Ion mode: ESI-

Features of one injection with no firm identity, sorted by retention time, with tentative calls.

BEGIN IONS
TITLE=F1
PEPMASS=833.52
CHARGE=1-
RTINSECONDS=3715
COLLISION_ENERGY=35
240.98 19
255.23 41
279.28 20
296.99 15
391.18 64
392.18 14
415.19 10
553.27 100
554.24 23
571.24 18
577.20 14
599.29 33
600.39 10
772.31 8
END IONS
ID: Best ion formula, uncertain: C43H78O13P-. The call may need more than this one scan.

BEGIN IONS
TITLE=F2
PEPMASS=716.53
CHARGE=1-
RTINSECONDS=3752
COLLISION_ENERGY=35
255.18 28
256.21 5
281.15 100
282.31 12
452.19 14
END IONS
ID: Best ion formula, uncertain: C39H75NO8P-. The call may need more than this one scan.

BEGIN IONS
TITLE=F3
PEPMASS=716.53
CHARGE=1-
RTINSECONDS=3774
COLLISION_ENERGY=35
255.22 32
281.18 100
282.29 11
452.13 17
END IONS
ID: Best ion formula, uncertain: C39H75NO8P-. The call may need more than this one scan.

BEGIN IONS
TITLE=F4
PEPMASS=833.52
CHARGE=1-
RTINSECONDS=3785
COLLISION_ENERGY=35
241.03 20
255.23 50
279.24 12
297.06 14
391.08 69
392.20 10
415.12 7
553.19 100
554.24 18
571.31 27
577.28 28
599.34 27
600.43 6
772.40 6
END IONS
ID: Best ion formula, uncertain: C43H78O13P-. The call may need more than this one scan.

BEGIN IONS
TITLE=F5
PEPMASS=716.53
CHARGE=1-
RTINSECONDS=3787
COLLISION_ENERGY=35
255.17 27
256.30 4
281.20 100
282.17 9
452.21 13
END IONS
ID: Best ion formula, uncertain: C39H75NO8P-. The call may need more than this one scan.

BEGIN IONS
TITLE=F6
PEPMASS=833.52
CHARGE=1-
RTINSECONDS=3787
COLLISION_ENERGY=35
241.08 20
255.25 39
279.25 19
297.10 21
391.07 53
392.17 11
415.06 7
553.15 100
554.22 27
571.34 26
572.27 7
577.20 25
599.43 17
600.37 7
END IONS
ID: Best ion formula, uncertain: C43H78O13P-. The call may need more than this one scan.

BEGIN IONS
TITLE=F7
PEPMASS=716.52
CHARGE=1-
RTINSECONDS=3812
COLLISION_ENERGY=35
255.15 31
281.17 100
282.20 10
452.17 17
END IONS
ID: Best ion formula, uncertain: C39H75NO8P-. The call may need more than this one scan.

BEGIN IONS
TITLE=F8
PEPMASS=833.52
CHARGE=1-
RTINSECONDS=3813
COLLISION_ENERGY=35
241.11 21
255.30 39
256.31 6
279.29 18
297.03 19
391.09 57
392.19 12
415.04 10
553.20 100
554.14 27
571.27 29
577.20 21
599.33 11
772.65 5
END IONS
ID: Best ion formula, uncertain: C43H78O13P-. The call may need more than this one scan.

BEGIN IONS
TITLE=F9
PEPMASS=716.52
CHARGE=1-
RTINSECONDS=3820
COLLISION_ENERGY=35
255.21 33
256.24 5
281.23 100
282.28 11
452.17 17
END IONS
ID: Best ion formula, uncertain: C39H75NO8P-. The call may need more than this one scan.

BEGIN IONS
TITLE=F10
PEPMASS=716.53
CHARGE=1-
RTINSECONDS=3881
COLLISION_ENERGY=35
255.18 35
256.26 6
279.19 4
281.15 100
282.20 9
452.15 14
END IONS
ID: Best ion formula, uncertain: C39H75NO8P-. The call may need more than this one scan.

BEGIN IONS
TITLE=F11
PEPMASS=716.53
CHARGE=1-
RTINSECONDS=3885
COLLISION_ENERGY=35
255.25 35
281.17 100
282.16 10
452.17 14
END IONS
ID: Best ion formula, uncertain: C39H75NO8P-. The call may need more than this one scan.

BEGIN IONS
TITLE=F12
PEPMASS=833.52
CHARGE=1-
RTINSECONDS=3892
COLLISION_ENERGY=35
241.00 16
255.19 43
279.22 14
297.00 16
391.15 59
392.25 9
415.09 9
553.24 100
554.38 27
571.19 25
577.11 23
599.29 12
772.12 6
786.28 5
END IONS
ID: Best ion formula, uncertain: C43H78O13P-. The call may need more than this one scan.

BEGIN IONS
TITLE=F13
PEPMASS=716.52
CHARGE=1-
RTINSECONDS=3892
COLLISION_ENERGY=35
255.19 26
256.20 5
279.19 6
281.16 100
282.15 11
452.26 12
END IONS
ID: Best ion formula, uncertain: C39H75NO8P-. The call may need more than this one scan.

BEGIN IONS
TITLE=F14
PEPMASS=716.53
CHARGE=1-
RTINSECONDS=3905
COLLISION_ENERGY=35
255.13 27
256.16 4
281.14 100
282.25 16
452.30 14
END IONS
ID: Best ion formula, uncertain: C39H75NO8P-. The call may need more than this one scan.

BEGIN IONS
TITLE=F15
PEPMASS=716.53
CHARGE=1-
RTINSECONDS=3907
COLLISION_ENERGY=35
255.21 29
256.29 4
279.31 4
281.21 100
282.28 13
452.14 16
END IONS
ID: Best ion formula, uncertain: C39H75NO8P-. The call may need more than this one scan.

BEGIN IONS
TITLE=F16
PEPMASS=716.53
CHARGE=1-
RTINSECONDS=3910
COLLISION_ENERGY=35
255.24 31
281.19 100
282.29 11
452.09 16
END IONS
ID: Best ion formula, uncertain: C39H75NO8P-. The call may need more than this one scan.

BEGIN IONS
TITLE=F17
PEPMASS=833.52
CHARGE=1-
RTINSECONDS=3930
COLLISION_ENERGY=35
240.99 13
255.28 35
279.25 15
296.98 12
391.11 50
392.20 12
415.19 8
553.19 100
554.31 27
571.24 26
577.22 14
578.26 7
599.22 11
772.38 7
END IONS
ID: Best ion formula, uncertain: C43H78O13P-. The call may need more than this one scan.

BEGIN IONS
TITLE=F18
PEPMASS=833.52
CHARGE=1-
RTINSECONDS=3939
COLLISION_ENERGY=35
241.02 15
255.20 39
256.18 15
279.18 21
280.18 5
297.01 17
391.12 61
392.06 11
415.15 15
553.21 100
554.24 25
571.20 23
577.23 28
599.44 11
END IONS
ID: Best ion formula, uncertain: C43H78O13P-. The call may need more than this one scan.

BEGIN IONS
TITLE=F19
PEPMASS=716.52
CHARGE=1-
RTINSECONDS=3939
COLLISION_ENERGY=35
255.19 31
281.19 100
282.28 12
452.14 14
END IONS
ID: Best ion formula, uncertain: C39H75NO8P-. The call may need more than this one scan.

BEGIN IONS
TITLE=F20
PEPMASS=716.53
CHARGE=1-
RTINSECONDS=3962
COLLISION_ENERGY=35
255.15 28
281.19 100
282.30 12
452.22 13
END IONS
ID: Best ion formula, uncertain: C39H75NO8P-. The call may need more than this one scan.

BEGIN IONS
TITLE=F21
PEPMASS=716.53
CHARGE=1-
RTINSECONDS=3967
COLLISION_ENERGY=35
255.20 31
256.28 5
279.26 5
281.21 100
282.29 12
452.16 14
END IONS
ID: Best ion formula, uncertain: C39H75NO8P-. The call may need more than this one scan.

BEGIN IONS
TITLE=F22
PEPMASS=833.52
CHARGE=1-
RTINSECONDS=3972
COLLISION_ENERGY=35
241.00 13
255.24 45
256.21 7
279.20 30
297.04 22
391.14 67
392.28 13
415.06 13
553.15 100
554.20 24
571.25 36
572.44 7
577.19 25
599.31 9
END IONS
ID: Best ion formula, uncertain: C43H78O13P-. The call may need more than this one scan.

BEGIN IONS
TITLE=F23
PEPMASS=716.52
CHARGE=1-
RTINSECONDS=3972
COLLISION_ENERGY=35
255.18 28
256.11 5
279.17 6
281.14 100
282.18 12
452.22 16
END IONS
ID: Best ion formula, uncertain: C39H75NO8P-. The call may need more than this one scan.

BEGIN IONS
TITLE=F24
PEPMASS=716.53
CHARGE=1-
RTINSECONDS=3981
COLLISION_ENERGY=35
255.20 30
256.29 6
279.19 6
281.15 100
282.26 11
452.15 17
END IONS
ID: Best ion formula, uncertain: C39H75NO8P-. The call may need more than this one scan.

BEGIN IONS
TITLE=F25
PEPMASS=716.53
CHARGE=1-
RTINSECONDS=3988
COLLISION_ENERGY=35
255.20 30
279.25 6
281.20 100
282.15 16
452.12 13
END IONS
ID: Best ion formula, uncertain: C39H75NO8P-. The call may need more than this one scan.

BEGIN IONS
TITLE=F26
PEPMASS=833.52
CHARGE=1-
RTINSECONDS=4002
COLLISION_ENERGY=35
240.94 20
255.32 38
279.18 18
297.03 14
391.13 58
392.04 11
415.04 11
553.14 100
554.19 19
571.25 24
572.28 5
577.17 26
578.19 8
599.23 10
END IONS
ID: Best ion formula, uncertain: C43H78O13P-. The call may need more than this one scan.

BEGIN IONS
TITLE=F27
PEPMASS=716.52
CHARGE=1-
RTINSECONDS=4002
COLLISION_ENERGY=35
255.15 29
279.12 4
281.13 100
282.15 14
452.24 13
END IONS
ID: Best ion formula, uncertain: C39H75NO8P-. The call may need more than this one scan.

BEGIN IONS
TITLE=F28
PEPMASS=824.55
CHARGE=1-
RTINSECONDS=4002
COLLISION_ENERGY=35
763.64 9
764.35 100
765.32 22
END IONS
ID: Best ion formula, uncertain: C45H79NO10P-. The call may need more than this one scan.

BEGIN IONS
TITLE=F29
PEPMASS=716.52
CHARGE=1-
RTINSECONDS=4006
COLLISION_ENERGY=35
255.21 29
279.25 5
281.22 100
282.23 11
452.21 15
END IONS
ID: Best ion formula, uncertain: C39H75NO8P-. The call may need more than this one scan.
